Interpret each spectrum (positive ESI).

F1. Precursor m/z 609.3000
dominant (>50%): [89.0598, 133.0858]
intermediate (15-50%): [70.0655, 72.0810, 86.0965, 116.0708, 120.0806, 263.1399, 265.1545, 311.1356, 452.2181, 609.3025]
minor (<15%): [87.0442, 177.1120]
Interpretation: Fragments with one fitting formula: 120.0806 C8H10N+, 116.0708 C5H10NO2+, 89.0598 C4H9O2+, 87.0442 C4H7O2+, 86.0965 C5H12N+, 72.0810 C4H10N+, 70.0655 C4H8N+. Often a marker: 120.0806 (phenylalanine immonium), 89.0598 (polyethylene glycol unit), 86.0965 (leucine or isoleucine immonium); isomers are possible. RT 2.5 min.

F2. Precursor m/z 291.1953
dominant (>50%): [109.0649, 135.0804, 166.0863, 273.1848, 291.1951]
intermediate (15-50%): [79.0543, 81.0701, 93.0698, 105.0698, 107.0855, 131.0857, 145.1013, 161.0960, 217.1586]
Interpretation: Precursor loses H2O to 273.1848. Fragments with one fitting formula: 145.1013 C11H13+, 131.0857 C10H11+, 107.0855 C8H11+, 105.0698 C8H9+, 93.0698 C7H9+, 81.0701 C6H9+, 79.0543 C6H7+. RT 2.6 min.

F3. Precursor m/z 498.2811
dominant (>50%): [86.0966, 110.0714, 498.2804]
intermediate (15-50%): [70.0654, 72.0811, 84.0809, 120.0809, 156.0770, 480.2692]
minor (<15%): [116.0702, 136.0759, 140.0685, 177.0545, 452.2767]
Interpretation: Precursor loses H2O to 480.2692, CH2O2 to 452.2767. Tentative formulas, best first: C24H40N3O8+, score 0.55; C27H41NNaO6+, score 0.19. The first would be C24H39N3O8 as [M+H]+. If C24H40N3O8+: fragment formulas: 480.2692 C24H38N3O7+, 452.2767 C23H38N3O6+, 177.0545 C10H9O3+, 156.0770 C6H10N3O2+, 136.0759 C8H10NO+, 120.0809 C8H10N+, 116.0702 C5H10NO2+, 110.0714 C5H8N3+, 86.0966 C5H12N+, 84.0809 C5H10N+, 72.0811 C4H10N+, 70.0654 C4H8N+. RT 2.5 min.

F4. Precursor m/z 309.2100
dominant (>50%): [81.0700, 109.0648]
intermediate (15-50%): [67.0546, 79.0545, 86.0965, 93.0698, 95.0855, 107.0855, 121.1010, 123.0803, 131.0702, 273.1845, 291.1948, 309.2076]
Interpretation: Fragments with one fitting formula: 107.0855 C8H11+, 95.0855 C7H11+, 93.0698 C7H9+, 86.0965 C5H12N+, 81.0700 C6H9+, 79.0545 C6H7+, 67.0546 C5H7+. Often a marker: 86.0965 (leucine or isoleucine immonium); isomers are possible. RT 2.5 min.

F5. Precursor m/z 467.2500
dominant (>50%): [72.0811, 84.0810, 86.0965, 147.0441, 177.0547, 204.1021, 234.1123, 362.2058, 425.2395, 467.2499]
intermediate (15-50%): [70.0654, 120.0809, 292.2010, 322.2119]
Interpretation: Precursor loses C2H2O to 425.2395. Fragments with one fitting formula: 120.0809 C8H10N+, 86.0965 C5H12N+, 84.0810 C5H10N+, 72.0811 C4H10N+, 70.0654 C4H8N+. Often a marker: 120.0809 (phenylalanine immonium), 86.0965 (leucine or isoleucine immonium), 84.0810 (lysine or pipecolate immonium); isomers are possible. Tentative formulas, best first: C22H35N4O7+, score 0.32. RT 2.5 min.

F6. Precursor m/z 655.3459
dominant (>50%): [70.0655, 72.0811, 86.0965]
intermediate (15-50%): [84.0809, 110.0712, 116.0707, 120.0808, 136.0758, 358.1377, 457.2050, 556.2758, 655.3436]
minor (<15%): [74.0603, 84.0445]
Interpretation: Ion C31H48N6NaO8+, likely [M+Na]+ of C31H48N6O8; structure open. Class: Polypeptides. This ion alone may not settle the call. Estimated probability 0.85. RT 2.6 min.
Peaks: 655.3436 precursor; 136.0758 C8H10NO+; 120.0808 C8H10N+; 116.0707 C5H10NO2+; 110.0712 C5H8N3+; 86.0965 C5H12N+; 84.0809 C5H10N+; 84.0445 C4H6NO+; 74.0603 C3H8NO+; 72.0811 C4H10N+; 70.0655 C4H8N+

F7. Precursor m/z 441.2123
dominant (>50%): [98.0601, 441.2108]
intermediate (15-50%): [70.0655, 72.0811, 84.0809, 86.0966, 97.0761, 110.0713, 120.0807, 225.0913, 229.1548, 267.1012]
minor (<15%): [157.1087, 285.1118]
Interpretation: Ion C23H29N4O5+, likely [M+H]+ of C23H28N4O5; structure open. Estimated probability 0.74. RT 2.5 min.
Candidates for C23H28N4O5 [M+H]+, with the chance of each: N=C(N)NCCCCNC(=O)C1c2cc(CCC(=O)O)ccc2OC1c1ccc(O)cc1 (in silico): 13%; N=C(N)NCCCCNC(=O)C1C(c2ccc(O)cc2)C(C(=O)O)C1c1ccc(O)cc1 (in silico): 3%; something else: 84%
Peaks: 441.2108 precursor; 285.1118 C17H17O4+ (loss of C6H12N4O); 267.1012 C17H15O3+ (loss of C6H14N4O2); 229.1548 C11H21N2O3+; 225.0913 C15H13O2+; 157.1087 C6H13N4O+; 120.0807 C8H10N+; 110.0713 C5H8N3+; 98.0601 C5H8NO+; 97.0761 C5H9N2+; 86.0966 C5H12N+; 84.0809 C5H10N+; 72.0811 C4H10N+; 70.0655 C4H8N+

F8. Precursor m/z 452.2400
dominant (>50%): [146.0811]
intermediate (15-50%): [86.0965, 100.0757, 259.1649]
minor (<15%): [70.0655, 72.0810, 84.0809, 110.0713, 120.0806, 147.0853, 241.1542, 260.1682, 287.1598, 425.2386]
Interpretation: Ion C22H34N3O7+, likely [M+H]+ of C22H33N3O7; structure open. Estimated probability 0.88. RT 2.5 min.
Peaks: 287.1598 C13H23N2O5+ (loss of C9H11NO2); 259.1649 C12H23N2O4+ (loss of C10H11NO3); 241.1542 C12H21N2O3+; 146.0811 C6H12NO3+; 120.0806 C8H10N+; 110.0713 C5H8N3+; 100.0757 C5H10NO+; 86.0965 C5H12N+; 84.0809 C5H10N+; 72.0810 C4H10N+; 70.0655 C4H8N+

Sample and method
Organism: Mus musculus
Acquired on: Q Exactive
Study design: Fecal metabolomics of mice subjected to sleep disruption compared with undisturbed controls. Mice on regular chow or high-fat diet were sampled before sleep disruption and 2 and 4 days after it began.
Preparation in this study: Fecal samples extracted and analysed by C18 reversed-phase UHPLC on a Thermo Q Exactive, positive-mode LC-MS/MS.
Sample: treatment: control (no sleep disruption); time: day 4 of sleep disruption; method: C18 RP UHPLC, Q Exactive, positive mode; latitude and longitude as deposited: 42.06 N, 87.67 W; material: feces; strain: C57BL/6N; medium: regular chow diet
Project: ONR MouseStudy
